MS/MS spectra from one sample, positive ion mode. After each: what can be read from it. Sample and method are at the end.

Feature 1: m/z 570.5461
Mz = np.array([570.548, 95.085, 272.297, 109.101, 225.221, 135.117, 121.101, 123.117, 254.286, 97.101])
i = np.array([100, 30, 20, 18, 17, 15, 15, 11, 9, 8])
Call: Fragments with one fitting formula: 135.117 C10H15+, 123.117 C9H15+, 121.101 C9H13+, 109.101 C8H13+, 97.101 C7H13+, 95.085 C7H11+. Eluted at 958 s.

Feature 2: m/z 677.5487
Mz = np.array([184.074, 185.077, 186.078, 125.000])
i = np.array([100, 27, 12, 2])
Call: Ion formula probably C37H76N2O6P+. The selected precursor is its M+2 isotope peak. Eluted at 958 s.

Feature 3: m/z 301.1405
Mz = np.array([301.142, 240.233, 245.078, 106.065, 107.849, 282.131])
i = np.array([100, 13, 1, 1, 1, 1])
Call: Ion formula probably C16H22NaO4+. Eluted at 969 s.

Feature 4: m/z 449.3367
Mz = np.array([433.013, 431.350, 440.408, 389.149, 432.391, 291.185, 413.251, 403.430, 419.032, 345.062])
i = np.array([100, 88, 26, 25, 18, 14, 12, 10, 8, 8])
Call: Ion formula probably C26H45N2O4+. A better scan would help confirm this. Much of the strong signal is not assigned to this ion. Eluted at 970 s.

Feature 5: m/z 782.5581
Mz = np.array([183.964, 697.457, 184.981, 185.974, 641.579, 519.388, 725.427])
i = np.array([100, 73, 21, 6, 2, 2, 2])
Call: Ion formula probably C44H79NO8P+. The selected precursor is its M+2 isotope peak. Eluted at 973 s.

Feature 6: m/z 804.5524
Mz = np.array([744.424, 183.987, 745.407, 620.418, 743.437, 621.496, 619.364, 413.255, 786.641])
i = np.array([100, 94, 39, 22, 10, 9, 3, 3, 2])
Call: Ion formula probably C46H79NO8P+. A better scan would help confirm this. Much of the strong signal is not assigned to this ion. Eluted at 974 s.

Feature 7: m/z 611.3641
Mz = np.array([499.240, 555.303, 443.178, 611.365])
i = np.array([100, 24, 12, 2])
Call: Ion formula probably C40H52O3P+. Likely class: Benzene and substituted derivatives. Eluted at 989 s.
Peak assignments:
- 611.365 C40H52O3P+ precursor
- 555.303 C36H44O3P+
- 499.240 C32H36O3P+
- 443.178 C28H28O3P+
Structure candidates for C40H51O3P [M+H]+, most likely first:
- CC(C)(C)c1ccc(OP(Oc2ccc(-c3ccccc3)cc2)Oc2ccc(C(C)(C)C)cc2C(C)(C)C)c(C(C)(C)C)c1 (in silico), p=10%
- something else, p=90%

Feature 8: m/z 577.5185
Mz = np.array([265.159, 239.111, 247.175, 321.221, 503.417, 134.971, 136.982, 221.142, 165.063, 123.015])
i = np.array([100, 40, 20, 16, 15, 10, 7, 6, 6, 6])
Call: Ion formula C37H69O4+; adduct and structure open. A better scan would help confirm this. Eluted at 995 s.

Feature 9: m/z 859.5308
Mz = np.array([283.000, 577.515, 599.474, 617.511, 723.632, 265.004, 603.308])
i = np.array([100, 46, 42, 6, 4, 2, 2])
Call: Likely formula C43H81O13P ([M+Na]+, ion C43H81NaO13P+). Likely class: Glycerophospholipids. A better scan would help confirm this. Eluted at 1000 s.
Peak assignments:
- 617.511 C37H70NaO5+

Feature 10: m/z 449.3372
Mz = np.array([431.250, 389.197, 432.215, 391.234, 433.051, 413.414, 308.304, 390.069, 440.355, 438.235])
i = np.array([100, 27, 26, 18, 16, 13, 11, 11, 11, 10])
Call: Ion formula probably C26H45N2O4+. A better scan would help confirm this. Much of the strong signal is not assigned to this ion. Eluted at 1000 s.

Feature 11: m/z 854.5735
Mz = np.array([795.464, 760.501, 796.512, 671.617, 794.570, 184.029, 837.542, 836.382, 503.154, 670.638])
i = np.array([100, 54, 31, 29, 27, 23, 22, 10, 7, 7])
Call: Ion formula probably C43H85NO13P+. Another ion of the same compound would help confirm this. Eluted at 1002 s.

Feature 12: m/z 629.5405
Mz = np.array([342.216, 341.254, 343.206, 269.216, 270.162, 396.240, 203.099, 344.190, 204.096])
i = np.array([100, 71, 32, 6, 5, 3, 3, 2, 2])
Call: Ion formula probably C41H71O4+. The selected precursor is its M+2 isotope peak. Eluted at 1019 s.

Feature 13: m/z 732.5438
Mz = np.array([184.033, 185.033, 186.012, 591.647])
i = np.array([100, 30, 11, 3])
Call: Ion formula probably C40H77NO8P+. The selected precursor is its M+2 isotope peak. Eluted at 1019 s.

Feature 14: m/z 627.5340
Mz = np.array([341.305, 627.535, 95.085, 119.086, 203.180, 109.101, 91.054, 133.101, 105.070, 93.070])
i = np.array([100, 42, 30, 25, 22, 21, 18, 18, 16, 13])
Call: Ion formula probably C41H71O4+. Eluted at 1023 s.
Peak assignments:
- 627.535 C41H71O4+ precursor
- 341.305 C21H41O3+
- 203.180 C15H23+
- 133.101 C10H13+
- 119.086 C9H11+
- 109.101 C8H13+
- 105.070 C8H9+
- 95.085 C7H11+
- 93.070 C7H9+
- 91.054 C7H7+

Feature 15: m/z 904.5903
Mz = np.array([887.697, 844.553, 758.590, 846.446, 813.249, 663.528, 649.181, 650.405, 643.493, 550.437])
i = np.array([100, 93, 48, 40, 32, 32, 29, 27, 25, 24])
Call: Ion formula probably C47H87NO13P+. Eluted at 1026 s.

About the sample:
Instrument: LTQ Velos ETD
Run type: pooled QC
Method: LC-MS/MS lipidomics positive mode
Project: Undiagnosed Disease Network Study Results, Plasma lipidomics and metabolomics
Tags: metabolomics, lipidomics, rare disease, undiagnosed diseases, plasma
